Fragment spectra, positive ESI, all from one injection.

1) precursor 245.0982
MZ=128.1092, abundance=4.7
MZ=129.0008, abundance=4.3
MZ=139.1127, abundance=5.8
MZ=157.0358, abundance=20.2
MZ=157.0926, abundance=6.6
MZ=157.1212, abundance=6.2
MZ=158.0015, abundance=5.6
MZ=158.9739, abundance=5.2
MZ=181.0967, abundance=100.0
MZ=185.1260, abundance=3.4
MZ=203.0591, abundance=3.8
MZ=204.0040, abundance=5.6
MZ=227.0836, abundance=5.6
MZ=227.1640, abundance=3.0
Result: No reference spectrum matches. Formula: undetermined. Low-mass fragments fit 139.1127 C9H15O+. RT = 11.2 min

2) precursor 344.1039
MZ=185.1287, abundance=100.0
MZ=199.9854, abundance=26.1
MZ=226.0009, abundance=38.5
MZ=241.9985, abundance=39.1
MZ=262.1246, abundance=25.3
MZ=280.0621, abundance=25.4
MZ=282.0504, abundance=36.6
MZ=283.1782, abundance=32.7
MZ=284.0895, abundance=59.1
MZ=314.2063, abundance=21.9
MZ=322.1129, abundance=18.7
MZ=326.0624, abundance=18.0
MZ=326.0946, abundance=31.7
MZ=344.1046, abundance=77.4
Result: Best ion formula, uncertain: C17H15FN3O4+. RT = 11.0 min

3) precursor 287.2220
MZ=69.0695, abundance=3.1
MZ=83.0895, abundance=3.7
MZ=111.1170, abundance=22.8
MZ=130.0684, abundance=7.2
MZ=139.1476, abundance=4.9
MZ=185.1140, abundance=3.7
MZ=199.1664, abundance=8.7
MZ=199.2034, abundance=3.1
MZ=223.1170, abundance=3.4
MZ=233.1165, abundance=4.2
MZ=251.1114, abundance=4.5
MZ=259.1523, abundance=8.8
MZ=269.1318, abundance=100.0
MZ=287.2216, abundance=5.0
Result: Best ion formula, uncertain: C16H31O4+. RT = 11.7 min

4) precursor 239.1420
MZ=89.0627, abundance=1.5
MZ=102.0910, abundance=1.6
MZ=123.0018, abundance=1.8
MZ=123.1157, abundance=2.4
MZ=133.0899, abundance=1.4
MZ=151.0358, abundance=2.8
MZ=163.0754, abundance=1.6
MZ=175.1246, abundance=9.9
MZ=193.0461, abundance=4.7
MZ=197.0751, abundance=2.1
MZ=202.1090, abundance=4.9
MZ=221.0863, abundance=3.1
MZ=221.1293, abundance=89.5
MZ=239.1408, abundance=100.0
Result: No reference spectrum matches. Tentative formulas, best first: C10H24O4P+ (38% of fragment height). RT = 11.4 min

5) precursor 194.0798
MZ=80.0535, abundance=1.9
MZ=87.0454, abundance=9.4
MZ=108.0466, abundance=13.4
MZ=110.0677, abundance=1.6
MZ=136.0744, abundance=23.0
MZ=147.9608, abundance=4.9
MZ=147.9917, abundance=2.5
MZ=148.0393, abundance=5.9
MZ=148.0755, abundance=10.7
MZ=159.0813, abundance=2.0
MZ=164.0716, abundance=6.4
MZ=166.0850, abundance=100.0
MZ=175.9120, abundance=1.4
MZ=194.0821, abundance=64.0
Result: Best ion formula, uncertain: C10H12NO3+. The call may need more than this one scan. RT = 11.5 min

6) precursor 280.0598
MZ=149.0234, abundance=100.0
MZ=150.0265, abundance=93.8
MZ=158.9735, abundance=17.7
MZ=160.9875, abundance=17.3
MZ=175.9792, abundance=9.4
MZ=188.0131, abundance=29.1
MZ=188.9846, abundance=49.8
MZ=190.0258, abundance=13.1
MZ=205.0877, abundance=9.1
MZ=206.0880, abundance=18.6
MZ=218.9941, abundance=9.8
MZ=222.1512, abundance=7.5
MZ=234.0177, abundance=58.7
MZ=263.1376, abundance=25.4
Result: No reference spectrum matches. Tentative formulas, best first: C8H14N3O6S+ (68% of fragment height). Neutral losses: C2H6O to 234.0177. RT = 11.6 min

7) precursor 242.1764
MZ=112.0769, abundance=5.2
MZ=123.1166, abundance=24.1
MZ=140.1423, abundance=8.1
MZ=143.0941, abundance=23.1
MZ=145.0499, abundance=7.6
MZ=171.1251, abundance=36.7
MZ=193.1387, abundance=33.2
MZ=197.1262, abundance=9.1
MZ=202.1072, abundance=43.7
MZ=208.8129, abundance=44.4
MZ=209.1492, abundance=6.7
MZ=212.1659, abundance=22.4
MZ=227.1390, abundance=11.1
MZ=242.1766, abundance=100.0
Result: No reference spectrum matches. Formula: undetermined. Neutral losses: CH2O to 212.1659. Low-mass fragments fit 112.0769 C6H10NO+. RT = 11.0 min

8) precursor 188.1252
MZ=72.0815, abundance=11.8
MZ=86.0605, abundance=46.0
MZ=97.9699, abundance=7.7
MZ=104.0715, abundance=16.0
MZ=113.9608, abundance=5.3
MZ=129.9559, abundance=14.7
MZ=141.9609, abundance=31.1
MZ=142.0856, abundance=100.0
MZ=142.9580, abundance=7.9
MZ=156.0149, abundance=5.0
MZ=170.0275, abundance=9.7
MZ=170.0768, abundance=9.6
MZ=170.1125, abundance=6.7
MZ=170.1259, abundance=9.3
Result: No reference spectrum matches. Formula: undetermined. RT = 11.5 min

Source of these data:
Sample origin: Aspergillus sydowii
Acquired on: TripleTOF 5600
Preparation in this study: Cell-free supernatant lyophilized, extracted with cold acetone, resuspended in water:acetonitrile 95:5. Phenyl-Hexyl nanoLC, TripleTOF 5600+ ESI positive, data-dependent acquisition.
Study design: Aspergillus sydowii was grown at optimal (1 M) and saturated (5.13 M) NaCl to study the metabolome under hypersaline stress. Culture supernatants were compared with their matching salt media controls without the fungus.
Strain: EXF-12860
Material: culture supernatant
Treatment: 1 M NaCl (optimal)
Time: 4 days
Method: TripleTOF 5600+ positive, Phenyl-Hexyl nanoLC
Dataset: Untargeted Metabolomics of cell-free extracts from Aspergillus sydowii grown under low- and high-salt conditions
Tags: untargeted metabolomics, exometabolome, aspergillus
